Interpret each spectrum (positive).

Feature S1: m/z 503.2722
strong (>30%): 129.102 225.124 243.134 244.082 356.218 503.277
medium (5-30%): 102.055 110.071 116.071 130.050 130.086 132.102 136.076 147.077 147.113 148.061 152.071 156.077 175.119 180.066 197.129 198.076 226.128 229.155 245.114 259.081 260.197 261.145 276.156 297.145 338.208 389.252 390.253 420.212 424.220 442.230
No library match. Formula: undetermined. Fragments with one fitting formula: 156.077 C6H10N3O2+, 152.071 C8H10NO2+, 148.061 C5H10NO4+, 147.113 C6H15N2O2+, 147.077 C5H11N2O3+, 136.076 C8H10NO+, 132.102 C6H14NO2+, 130.086 C6H12NO2+, 130.050 C5H8NO3+, 116.071 C5H10NO2+, 110.071 C5H8N3+, 102.055 C4H8NO2+. Often a marker: 110.071 (histidine immonium); isomers are possible. Retention time: 1.9 min.

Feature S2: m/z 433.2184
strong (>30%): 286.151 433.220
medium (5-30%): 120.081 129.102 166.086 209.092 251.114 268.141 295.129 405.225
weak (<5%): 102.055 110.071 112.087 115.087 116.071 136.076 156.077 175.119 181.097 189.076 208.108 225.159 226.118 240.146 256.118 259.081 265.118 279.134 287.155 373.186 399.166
Ion C20H29N6O5+, likely [M+H]+ of C20H28N6O5; structure open. Likely class: Polypeptides. Confidence 0.85. Retention time: 2.0 min.
Peak formulas, by exact mass: 110.071 = C5H8N3+; 112.087 = C5H10N3+; 166.086 = C9H12NO2+; 209.092 = C10H13N2O3+; 240.146 = C10H18N5O2+; 251.114 = C11H15N4O3+; 268.141 = C11H18N5O3+; 286.151 = C11H20N5O4+; 295.129 = C14H19N2O5+; 405.225 = C19H29N6O4+ (loss of CO); 433.220 = precursor

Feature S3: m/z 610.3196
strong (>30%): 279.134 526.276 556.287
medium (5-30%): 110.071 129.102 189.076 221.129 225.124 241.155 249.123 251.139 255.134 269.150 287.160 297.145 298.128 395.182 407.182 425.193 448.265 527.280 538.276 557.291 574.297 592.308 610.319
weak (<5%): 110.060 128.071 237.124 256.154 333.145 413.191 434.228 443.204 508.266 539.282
Best ion formula, uncertain: C27H44N7O9+. A better scan would help confirm this. Confidence 0.60. Retention time: 2.0 min.
Peak formulas, by exact mass: 110.071 = C5H8N3+; 128.071 = C6H10NO2+; 189.076 = C8H13O5+; 221.129 = C12H17N2O2+; 225.124 = C11H17N2O3+; 241.155 = C12H21N2O3+; 249.123 = C13H17N2O3+; 251.139 = C13H19N2O3+; 255.134 = C12H19N2O4+; 269.150 = C13H21N2O4+; 279.134 = C14H19N2O4+; 287.160 = C13H23N2O5+; 297.145 = C14H21N2O5+; 298.128 = C14H20NO6+; 395.182 = C19H27N2O7+; 407.182 = C20H27N2O7+; 413.191 = C19H29N2O8+; 425.193 = C20H29N2O8+; 443.204 = C20H31N2O9+; 448.265 = C20H38N3O8+; 556.287 = C27H38N7O6+ (loss of 3 H2O); 574.297 = C27H40N7O7+ (loss of 2 H2O); 592.308 = C27H42N7O8+ (loss of H2O); 610.319 = precursor

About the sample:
Organism: Viridibacillus sp. OK051
Mass spectrometer: Q Exactive
Study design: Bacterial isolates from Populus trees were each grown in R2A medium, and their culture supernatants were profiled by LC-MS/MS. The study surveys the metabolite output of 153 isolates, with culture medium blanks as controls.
Strain: Viridibacillus sp. OK051
Medium: R2A
Extract: methanol-water (1:1)
Material: culture supernatant
Method: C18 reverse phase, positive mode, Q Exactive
Study: Populus trees 153 microbial isolates
Accession: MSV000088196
